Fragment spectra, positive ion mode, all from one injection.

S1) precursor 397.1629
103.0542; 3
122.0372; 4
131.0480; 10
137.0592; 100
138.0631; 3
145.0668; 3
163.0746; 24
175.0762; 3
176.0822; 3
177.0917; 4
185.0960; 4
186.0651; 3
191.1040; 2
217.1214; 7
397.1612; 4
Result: Tentatively Hexahydrocurcumin, COc1cc(CCC(=O)CC(O)CCc2ccc(O)c(OC)c2)ccc1O or a related isomer (C21H26O6, [M+Na]+). RT 359 s.
Candidates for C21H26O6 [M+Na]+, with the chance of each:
  0.23 Hexahydrocurcumin, COc1cc(CCC(=O)CC(O)CCc2ccc(O)c(OC)c2)ccc1O
  0.77 none of these
Peak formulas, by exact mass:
  163.0746 C10H11O2+
  177.0917 C11H13O2+
  185.0960 C13H13O+
  217.1214 C14H17O2+ (loss of C7H9NaO4)
  397.1612 C21H26NaO6+ precursor

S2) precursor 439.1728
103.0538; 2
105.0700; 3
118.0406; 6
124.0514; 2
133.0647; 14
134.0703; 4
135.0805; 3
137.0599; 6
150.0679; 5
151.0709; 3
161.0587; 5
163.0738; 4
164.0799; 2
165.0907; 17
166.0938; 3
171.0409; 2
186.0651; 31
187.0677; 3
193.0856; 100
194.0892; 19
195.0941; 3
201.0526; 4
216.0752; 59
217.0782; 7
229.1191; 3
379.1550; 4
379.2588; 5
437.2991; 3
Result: Tentatively C=CCc1cc(OC)c(OC(C)C(OC(C)=O)c2ccc(O)c(OC)c2)c(OC)c1 or a related isomer (C23H28O7, [M+Na]+). RT 390 s.
Candidates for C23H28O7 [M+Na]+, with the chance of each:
  0.36 C=CCc1cc(OC)c(OC(C)C(OC(C)=O)c2ccc(O)c(OC)c2)c(OC)c1
  0.64 none of these
Peak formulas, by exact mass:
  133.0647 C9H9O+
  161.0587 C10H9O2+
  165.0907 C10H13O2+
  186.0651 C10H11NaO2+•
  193.0856 C11H13O3+
  216.0752 C11H13NaO3+•
  379.1550 C23H23O5+ (loss of H5NaO2)

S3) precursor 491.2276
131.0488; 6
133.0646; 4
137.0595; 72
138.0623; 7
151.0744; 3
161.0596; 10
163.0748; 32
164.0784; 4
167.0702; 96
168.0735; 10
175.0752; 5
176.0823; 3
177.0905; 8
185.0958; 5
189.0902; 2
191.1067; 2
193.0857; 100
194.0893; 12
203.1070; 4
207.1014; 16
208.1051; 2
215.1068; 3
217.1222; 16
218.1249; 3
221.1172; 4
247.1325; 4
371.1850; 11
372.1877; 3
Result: [M+H]+ of C26H34O9; best candidate, uncertain: COc1cc(CCC(CC(CCc2cc(OC)c(O)c(OC)c2)OC(C)=O)OC(C)=O)ccc1O. Likely class: Diarylheptanoids. RT 354 s.
Candidates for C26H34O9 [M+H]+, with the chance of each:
  0.67 COc1cc(CCC(CC(CCc2cc(OC)c(O)c(OC)c2)OC(C)=O)OC(C)=O)ccc1O
  0.33 none of these
Peak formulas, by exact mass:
  131.0488 C9H7O+
  133.0646 C9H9O+
  161.0596 C10H9O2+
  163.0748 C10H11O2+
  167.0702 C9H11O3+
  175.0752 C11H11O2+
  177.0905 C11H13O2+
  185.0958 C13H13O+
  193.0857 C11H13O3+
  203.1070 C13H15O2+
  207.1014 C12H15O3+
  217.1222 C14H17O2+
  247.1325 C15H19O3+
  371.1850 C22H27O5+ (loss of C4H8O4)

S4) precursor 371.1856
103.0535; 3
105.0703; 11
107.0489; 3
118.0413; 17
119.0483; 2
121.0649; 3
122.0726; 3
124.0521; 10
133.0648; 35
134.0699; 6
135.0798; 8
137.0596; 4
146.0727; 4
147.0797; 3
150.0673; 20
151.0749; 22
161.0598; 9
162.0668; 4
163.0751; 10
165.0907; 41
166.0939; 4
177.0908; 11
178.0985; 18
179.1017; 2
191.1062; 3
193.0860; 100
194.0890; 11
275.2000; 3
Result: [M+H-H2O]+ of C22H28O6; best candidate, uncertain: C=CCc1cc(OC)c(OC(C)C(O)c2ccc(OC)c(OC)c2)c(OC)c1. RT 399 s.
Candidates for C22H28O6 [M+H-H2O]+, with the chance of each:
  0.56 C=CCc1cc(OC)c(OC(C)C(O)c2ccc(OC)c(OC)c2)c(OC)c1
  0.11 C=CCc1cc(OC)c(OC(C)C(OC)c2ccc(O)c(OC)c2)c(OC)c1
  0.33 none of these
Peak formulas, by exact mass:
  105.0703 C8H9+
  118.0413 C8H6O+•
  133.0648 C9H9O+
  135.0798 C9H11O+
  150.0673 C9H10O2+•
  151.0749 C9H11O2+
  161.0598 C10H9O2+
  163.0751 C10H11O2+
  165.0907 C10H13O2+
  177.0908 C11H13O2+ (loss of C11H14O3)
  178.0985 C11H14O2+•
  193.0860 C11H13O3+ (loss of C11H14O2)

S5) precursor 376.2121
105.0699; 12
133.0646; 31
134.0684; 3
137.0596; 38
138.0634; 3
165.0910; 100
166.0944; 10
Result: [M+NH4]+ of C21H26O5; best candidate, uncertain: C=CCc1cc(OC)c(OC(C)Cc2ccc(O)c(OC)c2)c(OC)c1. Likely class: Phenols. RT 405 s.
Candidates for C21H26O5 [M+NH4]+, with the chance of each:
  0.65 C=CCc1cc(OC)c(OC(C)Cc2ccc(O)c(OC)c2)c(OC)c1
  0.35 none of these
Peak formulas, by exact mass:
  105.0699 C8H9+
  133.0646 C9H9O+
  165.0910 C10H13O2+

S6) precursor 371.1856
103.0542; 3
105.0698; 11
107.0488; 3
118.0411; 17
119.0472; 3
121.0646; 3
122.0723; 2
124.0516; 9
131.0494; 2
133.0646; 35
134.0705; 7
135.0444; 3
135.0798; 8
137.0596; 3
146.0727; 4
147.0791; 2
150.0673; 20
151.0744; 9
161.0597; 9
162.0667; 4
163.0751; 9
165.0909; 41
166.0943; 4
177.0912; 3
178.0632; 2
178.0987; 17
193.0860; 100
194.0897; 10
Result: [M+H-H2O]+ of C22H28O6; best candidate, uncertain: C=CCc1cc(OC)c(OC(C)C(O)c2ccc(OC)c(OC)c2)c(OC)c1. RT 397 s.
Candidates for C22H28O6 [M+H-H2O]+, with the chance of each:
  0.56 C=CCc1cc(OC)c(OC(C)C(O)c2ccc(OC)c(OC)c2)c(OC)c1
  0.11 C=CCc1cc(OC)c(OC(C)C(OC)c2ccc(O)c(OC)c2)c(OC)c1
  0.33 none of these
Peak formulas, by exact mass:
  105.0698 C8H9+
  118.0411 C8H6O+•
  133.0646 C9H9O+
  135.0798 C9H11O+
  150.0673 C9H10O2+•
  151.0744 C9H11O2+
  161.0597 C10H9O2+
  163.0751 C10H11O2+
  165.0909 C10H13O2+
  178.0987 C11H14O2+•
  193.0860 C11H13O3+ (loss of C11H14O2)

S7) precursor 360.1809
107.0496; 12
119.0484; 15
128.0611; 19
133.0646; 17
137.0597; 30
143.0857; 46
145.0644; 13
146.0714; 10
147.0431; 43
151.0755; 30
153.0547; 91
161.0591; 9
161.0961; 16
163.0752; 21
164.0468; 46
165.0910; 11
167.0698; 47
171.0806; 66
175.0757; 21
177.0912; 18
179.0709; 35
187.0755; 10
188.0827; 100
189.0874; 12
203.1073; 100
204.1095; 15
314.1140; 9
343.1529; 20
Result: Tentatively Obovatifol, CC=Cc1cc(OC)c2c(c1)C(C)C(c1cc(O)c(O)c(OC)c1)O2 or a related isomer (C20H22O5, [M+NH4]+). Likely class: 2-arylbenzofuran flavonoids. RT 382 s.
Candidates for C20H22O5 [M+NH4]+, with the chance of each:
  0.14 Obovatifol, CC=Cc1cc(OC)c2c(c1)C(C)C(c1cc(O)c(O)c(OC)c1)O2
  0.86 none of these
Peak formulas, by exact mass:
  107.0496 C7H7O+
  119.0484 C8H7O+
  128.0611 C10H8+•
  133.0646 C9H9O+
  143.0857 C11H11+
  145.0644 C10H9O+
  147.0431 C9H7O2+
  151.0755 C9H11O2+
  153.0547 C8H9O3+
  161.0591 C10H9O2+ (loss of C10H17NO3)
  161.0961 C11H13O+ (loss of C9H13NO4)
  163.0752 C10H11O2+ (loss of C10H15NO3)
  164.0468 C9H8O3+•
  165.0910 C10H13O2+ (loss of C10H13NO3)
  167.0698 C9H11O3+ (loss of C11H15NO2)
  171.0806 C12H11O+ (loss of C8H15NO4)
  175.0757 C11H11O2+ (loss of C9H15NO3)
  177.0912 C11H13O2+ (loss of C9H13NO3)
  179.0709 C10H11O3+ (loss of C10H15NO2)
  187.0755 C12H11O2+ (loss of C8H15NO3)
  188.0827 C12H12O2+•
  203.1073 C13H15O2+ (loss of C7H11NO3)
  343.1529 C20H23O5+ (loss of NH3)

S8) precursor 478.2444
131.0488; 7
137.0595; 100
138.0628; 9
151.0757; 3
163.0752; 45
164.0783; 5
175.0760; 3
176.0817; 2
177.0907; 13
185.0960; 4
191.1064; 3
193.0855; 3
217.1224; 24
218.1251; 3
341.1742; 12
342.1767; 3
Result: [M+NH4]+ of C25H32O8; best candidate, uncertain: Diacetoxy-1,7-bis-(4-hydroxy-3-methoxy-phenyl)heptane, COc1cc(CCC(CC(CCc2ccc(O)c(OC)c2)OC(C)=O)OC(C)=O)ccc1O. Likely class: Diarylheptanoids. RT 358 s.
Candidates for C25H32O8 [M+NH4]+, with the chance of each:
  0.60 Diacetoxy-1,7-bis-(4-hydroxy-3-methoxy-phenyl)heptane, COc1cc(CCC(CC(CCc2ccc(O)c(OC)c2)OC(C)=O)OC(C)=O)ccc1O
  0.40 none of these
Peak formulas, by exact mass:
  131.0488 C9H7O+
  163.0752 C10H11O2+
  177.0907 C11H13O2+
  185.0960 C13H13O+
  217.1224 C14H17O2+
  341.1742 C21H25O4+ (loss of C4H11NO4)

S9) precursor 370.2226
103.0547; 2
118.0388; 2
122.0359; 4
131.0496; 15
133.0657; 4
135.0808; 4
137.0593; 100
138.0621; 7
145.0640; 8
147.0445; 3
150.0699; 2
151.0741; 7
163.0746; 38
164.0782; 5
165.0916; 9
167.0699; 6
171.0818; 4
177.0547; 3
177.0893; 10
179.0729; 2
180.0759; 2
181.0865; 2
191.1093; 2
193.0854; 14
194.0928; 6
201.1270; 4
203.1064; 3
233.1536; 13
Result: [M+NH4]+ of C19H28O6; best candidate, uncertain: [4]-Gingerdiol 3,5-diacetate, CCCC(CC(CCc1ccc(O)c(OC)c1)OC(C)=O)OC(C)=O. Likely class: Phenols. RT 382 s.
Candidates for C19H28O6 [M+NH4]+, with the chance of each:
  0.51 [4]-Gingerdiol 3,5-diacetate, CCCC(CC(CCc1ccc(O)c(OC)c1)OC(C)=O)OC(C)=O
  0.13 CCCC(CC(CCc1ccc(OC)c(O)c1)OC(C)=O)OC(C)=O
  0.36 none of these
Peak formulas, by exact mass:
  131.0496 C9H7O+
  145.0640 C10H9O+
  163.0746 C10H11O2+
  165.0916 C10H13O2+
  167.0699 C9H11O3+
  193.0854 C11H13O3+ (loss of C8H19NO3)
  201.1270 C14H17O+ (loss of C5H15NO5)
  233.1536 C15H21O2+ (loss of C4H11NO4)

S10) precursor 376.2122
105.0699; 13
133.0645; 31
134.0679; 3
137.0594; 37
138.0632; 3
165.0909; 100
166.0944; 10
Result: [M+NH4]+ of C21H26O5; best candidate, uncertain: C=CCc1cc(OC)c(OC(C)Cc2ccc(O)c(OC)c2)c(OC)c1. Likely class: Phenols. RT 404 s.
Candidates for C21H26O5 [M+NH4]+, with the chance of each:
  0.65 C=CCc1cc(OC)c(OC(C)Cc2ccc(O)c(OC)c2)c(OC)c1
  0.35 none of these
Peak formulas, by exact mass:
  105.0699 C8H9+
  133.0645 C9H9O+
  165.0909 C10H13O2+

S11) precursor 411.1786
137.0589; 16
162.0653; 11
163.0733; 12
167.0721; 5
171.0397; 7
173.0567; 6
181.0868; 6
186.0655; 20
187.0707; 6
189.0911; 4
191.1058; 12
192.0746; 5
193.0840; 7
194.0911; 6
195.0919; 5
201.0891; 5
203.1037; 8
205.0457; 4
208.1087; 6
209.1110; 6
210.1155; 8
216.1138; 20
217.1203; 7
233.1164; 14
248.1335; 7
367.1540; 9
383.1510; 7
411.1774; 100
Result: C22H28NaO6+; most likely C22H28O6 as [M+Na]+. No structure assigned. A better scan would help confirm this. RT 385 s.
Candidates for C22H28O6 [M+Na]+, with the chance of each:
  0.29 C=CCc1cc(OC)c(OC(C)C(O)c2ccc(OC)c(OC)c2)c(OC)c1
  0.15 C=CCc1cc(OC)c(OC(C)C(OC)c2ccc(O)c(OC)c2)c(OC)c1
  0.56 none of these
Peak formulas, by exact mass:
  163.0733 C8H12NaO2+
  173.0567 C9H10NaO2+
  186.0655 C10H11NaO2+•
  189.0911 C12H13O2+
  191.1058 C12H15O2+
  193.0840 C9H14NaO3+
  201.0891 C11H14NaO2+
  203.1037 C11H16NaO2+
  208.1087 C12H16O3+•
  216.1138 C14H16O2+•
  217.1203 C12H18NaO2+ (loss of C10H10O4)
  233.1164 C14H17O3+ (loss of C8H11NaO3)
  411.1774 C22H28NaO6+ precursor

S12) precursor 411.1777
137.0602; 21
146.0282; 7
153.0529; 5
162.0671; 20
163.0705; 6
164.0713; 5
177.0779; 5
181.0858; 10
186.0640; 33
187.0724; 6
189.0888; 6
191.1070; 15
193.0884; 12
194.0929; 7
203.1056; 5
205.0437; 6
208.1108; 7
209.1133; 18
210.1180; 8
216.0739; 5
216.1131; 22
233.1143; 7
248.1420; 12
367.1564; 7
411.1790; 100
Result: C22H28NaO6+; most likely C22H28O6 as [M+Na]+. No structure assigned. A better scan would help confirm this. RT 386 s.
Candidates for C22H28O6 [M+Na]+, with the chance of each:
  0.30 C=CCc1cc(OC)c(OC(C)C(O)c2ccc(OC)c(OC)c2)c(OC)c1
  0.17 C=CCc1cc(OC)c(OC(C)C(OC)c2ccc(O)c(OC)c2)c(OC)c1
  0.53 none of these
Peak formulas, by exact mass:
  153.0529 C6H10NaO3+
  162.0671 C10H10O2+•
  181.0858 C10H13O3+
  186.0640 C10H11NaO2+•
  187.0724 C10H12NaO2+
  189.0888 C10H14NaO2+
  191.1070 C12H15O2+
  194.0929 C11H14O3+•
  203.1056 C13H15O2+
  233.1143 C12H18NaO3+ (loss of C10H10O3)
  411.1790 C22H28NaO6+ precursor

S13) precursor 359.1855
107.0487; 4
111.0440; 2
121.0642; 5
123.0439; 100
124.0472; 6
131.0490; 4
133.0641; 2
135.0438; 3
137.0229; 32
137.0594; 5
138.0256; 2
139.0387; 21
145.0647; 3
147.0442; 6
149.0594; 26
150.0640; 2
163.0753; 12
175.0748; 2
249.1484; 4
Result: [M+H]+ of C21H26O5, probably Malabaricone C, O=C(CCCCCCCCc1ccc(O)c(O)c1)c1c(O)cccc1O. Likely class: Organooxygen compounds. RT 402 s.
Candidates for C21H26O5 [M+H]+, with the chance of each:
  0.71 Malabaricone C, O=C(CCCCCCCCc1ccc(O)c(O)c1)c1c(O)cccc1O
  0.29 none of these
Peak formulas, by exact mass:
  107.0487 C7H7O+ hydroxybenzyl
  121.0642 C8H9O+
  123.0439 C7H7O2+ from *Cc1ccc(O)c(O)c1
  137.0229 C7H5O3+ from *C(=O)c1c(O)cccc1O
  139.0387 C7H7O3+ from *C(=O)c1c(O)cccc1O
  147.0442 C9H7O2+
  149.0594 C9H9O2+
  163.0753 C10H11O2+ (loss of C11H16O3)

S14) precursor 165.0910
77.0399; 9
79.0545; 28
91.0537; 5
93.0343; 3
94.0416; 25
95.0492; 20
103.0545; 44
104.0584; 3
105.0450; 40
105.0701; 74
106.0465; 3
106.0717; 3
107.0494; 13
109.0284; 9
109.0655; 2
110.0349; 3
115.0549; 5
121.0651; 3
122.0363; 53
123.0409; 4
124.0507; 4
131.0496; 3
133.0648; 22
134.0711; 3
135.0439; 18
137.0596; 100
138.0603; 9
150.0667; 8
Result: Tentatively Isoeugenol, CC=Cc1ccc(O)c(OC)c1 or a related isomer (C10H12O2, [M+H]+). Likely class: Phenols. RT 405 s.
Candidates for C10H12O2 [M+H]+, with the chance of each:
  0.34 Isoeugenol, CC=Cc1ccc(O)c(OC)c1
  0.07 2-methoxy-5-[(E)-prop-1-enyl]phenol, CC=Cc1ccc(OC)c(O)c1
  0.59 none of these
Peak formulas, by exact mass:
  79.0545 C6H7+ (loss of C4H6O2)
  91.0537 C7H7+ (loss of C3H6O2)
  94.0416 C6H6O+•
  95.0492 C6H7O+ (loss of C4H6O)
  103.0545 C8H7+ (loss of C2H6O2)
  105.0701 C8H9+ (loss of C2H4O2)
  107.0494 C7H7O+ (loss of C3H6O)
  109.0284 C6H5O2+ (loss of C4H8)
  115.0549 C9H7+ (loss of CH6O2)
  122.0363 C7H6O2+•
  133.0648 C9H9O+ (loss of CH4O)
  135.0439 C8H7O2+ (loss of C2H6)

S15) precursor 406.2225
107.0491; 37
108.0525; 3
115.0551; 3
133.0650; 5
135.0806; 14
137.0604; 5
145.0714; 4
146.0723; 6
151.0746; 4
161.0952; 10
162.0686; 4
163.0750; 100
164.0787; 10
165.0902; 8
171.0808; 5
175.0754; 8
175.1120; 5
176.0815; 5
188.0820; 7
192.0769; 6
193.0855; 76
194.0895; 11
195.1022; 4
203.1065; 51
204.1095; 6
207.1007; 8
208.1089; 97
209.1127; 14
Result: [M+NH4]+ of C22H28O6; best candidate, uncertain: C=CCc1ccc(OC(C)C(O)c2cc(OC)c(OC)c(OC)c2)c(OC)c1. RT 390 s.
Candidates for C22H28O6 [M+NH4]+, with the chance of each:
  0.55 C=CCc1ccc(OC(C)C(O)c2cc(OC)c(OC)c(OC)c2)c(OC)c1
  0.45 none of these
Peak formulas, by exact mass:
  107.0491 C7H7O+
  133.0650 C9H9O+
  135.0806 C9H11O+
  161.0952 C11H13O+
  163.0750 C10H11O2+
  165.0902 C10H13O2+
  171.0808 C12H11O+
  175.0754 C11H11O2+
  175.1120 C12H15O+
  193.0855 C11H13O3+
  195.1022 C11H15O3+
  203.1065 C13H15O2+
  207.1007 C12H15O3+ (loss of C10H17NO3)
  208.1089 C12H16O3+•

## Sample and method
Source given for the study: food metagenome
Instrument: maXis
Extract: ethanol-water
Material: food
Method: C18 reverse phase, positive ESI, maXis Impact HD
Data set: GFOP - Food - Plate1-26;28
